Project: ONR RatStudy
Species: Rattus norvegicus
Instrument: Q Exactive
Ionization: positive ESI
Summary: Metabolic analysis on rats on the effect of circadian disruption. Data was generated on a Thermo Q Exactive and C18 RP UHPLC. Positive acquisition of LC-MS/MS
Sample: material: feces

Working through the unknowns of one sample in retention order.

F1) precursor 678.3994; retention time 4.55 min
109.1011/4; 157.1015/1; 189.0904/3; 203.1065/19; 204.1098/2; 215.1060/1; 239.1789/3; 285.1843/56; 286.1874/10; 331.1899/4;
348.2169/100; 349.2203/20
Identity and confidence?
Tentative composition C40H56NO8+. Another ion of the same compound would help confirm this. Estimated probability 0.72.
Peak assignments: m/z 109.1011 C8H13+; m/z 203.1065 C13H15O2+; m/z 285.1843 C19H25O2+; m/z 331.1899 C20H27O4+; m/z 348.2169 C20H30NO4+

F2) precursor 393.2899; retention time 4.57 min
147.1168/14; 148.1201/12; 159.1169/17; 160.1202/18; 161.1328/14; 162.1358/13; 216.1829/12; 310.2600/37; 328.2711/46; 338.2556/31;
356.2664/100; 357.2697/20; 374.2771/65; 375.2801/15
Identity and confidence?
Small ions: 161.1328 C12H17+, 159.1169 C12H15+, 147.1168 C11H15+. No formula scored well. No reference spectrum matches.

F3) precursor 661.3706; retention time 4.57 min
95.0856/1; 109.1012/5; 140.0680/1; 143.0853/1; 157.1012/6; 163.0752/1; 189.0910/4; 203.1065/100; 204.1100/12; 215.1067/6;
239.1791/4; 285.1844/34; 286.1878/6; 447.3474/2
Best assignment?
Tentative composition C40H53O8+. Estimated probability 0.59.
Peak assignments: m/z 109.1012 C8H13+; m/z 157.1012 C12H13+; m/z 203.1065 C13H15O2+; m/z 215.1067 C14H15O2+; m/z 239.1791 C18H23+; m/z 285.1844 C19H25O2+
Chance of each structure for C20H26O4 [2M+H]+: 0.26 CC(C(=O)O)c1ccc2c(c1)CCC1C(C)(C(=O)O)CCCC21C; 0.74 not listed

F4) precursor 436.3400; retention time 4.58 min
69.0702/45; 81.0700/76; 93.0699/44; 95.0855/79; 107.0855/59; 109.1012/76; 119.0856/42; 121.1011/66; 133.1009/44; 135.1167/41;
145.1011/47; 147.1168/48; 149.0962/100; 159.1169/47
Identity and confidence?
C26H46NO4+; most likely C26H42O4 as [M+NH4]+. No structure assigned. A better scan would help confirm this. Estimated probability 0.77.
Peak assignments: m/z 69.0702 C5H9+; m/z 81.0700 C6H9+; m/z 93.0699 C7H9+; m/z 95.0855 C7H11+; m/z 107.0855 C8H11+; m/z 109.1012 C8H13+; m/z 119.0856 C9H11+; m/z 133.1009 C10H13+; m/z 135.1167 C10H15+; m/z 145.1011 C11H13+; m/z 147.1168 C11H15+; m/z 149.0962 C10H13O+; m/z 159.1169 C12H15+

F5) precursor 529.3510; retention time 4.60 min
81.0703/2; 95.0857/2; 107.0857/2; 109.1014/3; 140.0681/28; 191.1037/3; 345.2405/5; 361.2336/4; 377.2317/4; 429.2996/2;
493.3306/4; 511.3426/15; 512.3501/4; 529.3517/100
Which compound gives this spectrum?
C30H50NaO6+; most likely C30H50O6 as [M+Na]+. No structure assigned. Estimated probability 0.95.
Peak assignments: m/z 81.0703 C6H9+; m/z 95.0857 C7H11+; m/z 107.0857 C8H11+; m/z 109.1014 C8H13+; m/z 191.1037 C10H16NaO2+; m/z 361.2336 C20H34NaO4+; m/z 511.3426 C30H48NaO5+ (loss of H2O); m/z 512.3501 C30H49NaO5+•; m/z 529.3517 C30H50NaO6+ (precursor)

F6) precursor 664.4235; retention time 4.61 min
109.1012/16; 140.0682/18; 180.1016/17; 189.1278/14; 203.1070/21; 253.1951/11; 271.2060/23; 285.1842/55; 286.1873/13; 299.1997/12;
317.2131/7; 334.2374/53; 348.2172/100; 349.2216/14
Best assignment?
Small ions: 109.1012 C8H13+. No formula scored well. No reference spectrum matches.

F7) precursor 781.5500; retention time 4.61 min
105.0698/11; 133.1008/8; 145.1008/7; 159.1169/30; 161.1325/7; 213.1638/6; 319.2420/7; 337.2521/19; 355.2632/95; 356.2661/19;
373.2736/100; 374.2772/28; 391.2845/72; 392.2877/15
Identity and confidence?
Small ions: 161.1325 C12H17+, 159.1169 C12H15+, 145.1008 C11H13+, 133.1008 C10H13+, 105.0698 C8H9+. No formula scored well. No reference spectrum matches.

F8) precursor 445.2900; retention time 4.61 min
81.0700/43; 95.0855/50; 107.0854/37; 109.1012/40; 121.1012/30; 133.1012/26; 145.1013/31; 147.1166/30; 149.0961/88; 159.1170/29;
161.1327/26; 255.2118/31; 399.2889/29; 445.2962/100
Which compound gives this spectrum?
Candidate ion formulas, none certain: C22H41N2O7+, score 0.59. The first would be C22H40N2O7 as [M+H]+. Under C22H41N2O7+: assigned ions: 255.2118 C19H27+, 161.1327 C12H17+, 159.1170 C12H15+, 149.0961 C10H13O+, 147.1166 C11H15+, 145.1013 C11H13+, 133.1012 C10H13+, 109.1012 C8H13+, 107.0854 C8H11+, 95.0855 C7H11+, 81.0700 C6H9+. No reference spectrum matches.

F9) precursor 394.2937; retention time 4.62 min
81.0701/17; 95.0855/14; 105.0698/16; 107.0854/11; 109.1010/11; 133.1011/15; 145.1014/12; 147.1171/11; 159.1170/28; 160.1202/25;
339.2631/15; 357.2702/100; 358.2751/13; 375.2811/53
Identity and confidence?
Small ions: 159.1170 C12H15+, 147.1171 C11H15+, 145.1014 C11H13+, 133.1011 C10H13+, 109.1010 C8H13+, 107.0854 C8H11+, 105.0698 C8H9+, 95.0855 C7H11+, 81.0701 C6H9+. No formula scored well. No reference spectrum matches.

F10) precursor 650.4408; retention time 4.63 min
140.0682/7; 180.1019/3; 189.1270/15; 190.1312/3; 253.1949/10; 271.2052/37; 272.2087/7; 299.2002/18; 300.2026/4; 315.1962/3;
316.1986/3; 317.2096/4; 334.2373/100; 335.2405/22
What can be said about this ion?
Tentative composition C40H60NO6+. Another ion of the same compound would help confirm this. Estimated probability 0.75.
Peak assignments: m/z 189.1270 C13H17O+; m/z 253.1949 C19H25+; m/z 271.2052 C19H27O+; m/z 299.2002 C20H27O2+; m/z 317.2096 C20H29O3+; m/z 334.2373 C20H32NO3+

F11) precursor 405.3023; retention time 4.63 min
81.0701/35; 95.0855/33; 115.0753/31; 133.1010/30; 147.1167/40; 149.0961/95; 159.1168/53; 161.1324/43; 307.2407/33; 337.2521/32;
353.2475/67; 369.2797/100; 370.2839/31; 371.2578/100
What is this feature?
C25H41O4+; most likely C25H40O4 as [M+H]+. No structure assigned. Estimated probability 0.77.
Peak assignments: m/z 81.0701 C6H9+; m/z 95.0855 C7H11+; m/z 115.0753 C6H11O2+; m/z 133.1010 C10H13+; m/z 147.1167 C11H15+; m/z 149.0961 C10H13O+; m/z 159.1168 C12H15+; m/z 161.1324 C12H17+; m/z 307.2407 C23H31+ (loss of C2H10O4); m/z 337.2521 C24H33O+ (loss of CH8O3); m/z 353.2475 C24H33O2+ (loss of CH8O2); m/z 369.2797 C25H37O2+ (loss of 2 H2O); m/z 371.2578 C24H35O3+ (loss of CH6O)
Chance of each structure for C25H40O4 [M+H]+: 0.07 COC(=O)CCC(C)C1CCC2C3C(O)CC4=CC(O)CCC4(C)C3CCC12C; 0.05 COC(=O)CCC(C)C1CCC2C3CCC4CC(O)CCC4(C)C34OC4CC12C; 0.88 not listed

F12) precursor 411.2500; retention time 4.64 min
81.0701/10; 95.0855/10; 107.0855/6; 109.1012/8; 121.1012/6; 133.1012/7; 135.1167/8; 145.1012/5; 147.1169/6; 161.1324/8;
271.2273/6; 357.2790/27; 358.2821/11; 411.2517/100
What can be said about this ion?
Tentative composition C24H36NaO4+. A better scan would help confirm this. Estimated probability 0.70.
Peak assignments: m/z 81.0701 C6H9+; m/z 95.0855 C7H11+; m/z 107.0855 C8H11+; m/z 109.1012 C8H13+; m/z 133.1012 C10H13+; m/z 135.1167 C10H15+; m/z 145.1012 C11H13+; m/z 147.1169 C11H15+; m/z 161.1324 C12H17+; m/z 271.2273 C16H31O3+; m/z 411.2517 C24H36NaO4+ (precursor)

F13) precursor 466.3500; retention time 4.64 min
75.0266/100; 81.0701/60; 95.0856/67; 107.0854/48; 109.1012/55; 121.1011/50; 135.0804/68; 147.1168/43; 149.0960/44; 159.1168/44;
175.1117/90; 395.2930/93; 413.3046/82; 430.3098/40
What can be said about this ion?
C27H48NO5+; most likely C27H44O5 as [M+NH4]+. No structure assigned. Estimated probability 0.97.
Peak assignments: m/z 81.0701 C6H9+; m/z 95.0856 C7H11+; m/z 107.0854 C8H11+; m/z 109.1012 C8H13+; m/z 135.0804 C9H11O+; m/z 147.1168 C11H15+; m/z 149.0960 C10H13O+; m/z 159.1168 C12H15+; m/z 175.1117 C12H15O+; m/z 395.2930 C27H39O2+ (loss of H9NO3); m/z 413.3046 C27H41O3+ (loss of 2 H2O + NH3); m/z 430.3098 C27H42O4+•

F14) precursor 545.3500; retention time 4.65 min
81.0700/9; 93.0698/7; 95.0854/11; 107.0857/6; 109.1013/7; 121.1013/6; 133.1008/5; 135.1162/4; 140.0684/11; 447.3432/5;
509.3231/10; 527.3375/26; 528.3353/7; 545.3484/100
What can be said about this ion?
Precursor loses H2O to 527.3375. Small ions: 135.1162 C10H15+, 133.1008 C10H13+, 109.1013 C8H13+, 107.0857 C8H11+, 95.0854 C7H11+, 93.0698 C7H9+, 81.0700 C6H9+. No formula scored well. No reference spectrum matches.

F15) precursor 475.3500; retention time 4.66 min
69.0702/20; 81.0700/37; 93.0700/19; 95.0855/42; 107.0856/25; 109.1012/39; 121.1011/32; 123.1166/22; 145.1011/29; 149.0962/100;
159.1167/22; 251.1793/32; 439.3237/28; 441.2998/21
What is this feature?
Small ions: 159.1167 C12H15+, 145.1011 C11H13+, 123.1166 C9H15+, 109.1012 C8H13+, 107.0856 C8H11+, 95.0855 C7H11+, 93.0700 C7H9+, 81.0700 C6H9+, 69.0702 C5H9+. Candidate ion formulas, none certain: C28H47N2O4+, score 0.22; C23H47N4O6+, score 0.19. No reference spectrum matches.
